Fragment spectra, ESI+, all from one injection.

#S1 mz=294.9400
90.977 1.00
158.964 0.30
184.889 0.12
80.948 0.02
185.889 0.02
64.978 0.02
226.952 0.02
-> Reads as inorganic or metal-containing ion. RT = 9.0 min

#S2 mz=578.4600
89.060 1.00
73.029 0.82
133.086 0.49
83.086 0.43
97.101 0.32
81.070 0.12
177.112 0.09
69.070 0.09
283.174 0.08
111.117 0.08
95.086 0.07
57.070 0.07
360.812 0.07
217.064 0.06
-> Unassigned. RT = 9.0 min

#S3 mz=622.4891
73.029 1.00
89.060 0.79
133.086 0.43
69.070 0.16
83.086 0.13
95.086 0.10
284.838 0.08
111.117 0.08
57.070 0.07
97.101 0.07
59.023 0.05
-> Formula candidates: C33H68NO9+ (score 0.77, explains 90%). Top candidate: [M+NH4]+ of C33H64O9. Under C33H68NO9+: peaks explained: 111.117 C8H15+, 97.101 C7H13+, 95.086 C7H11+, 83.086 C6H11+, 73.029 C3H5O2+, 69.070 C5H9+, 57.070 C4H9+. RT = 9.0 min

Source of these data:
MS platform: Q Exactive
Preparation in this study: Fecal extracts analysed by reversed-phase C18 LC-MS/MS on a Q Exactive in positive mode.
Run type: standard
Data set: ONR Primary - Rat - fecal
Repository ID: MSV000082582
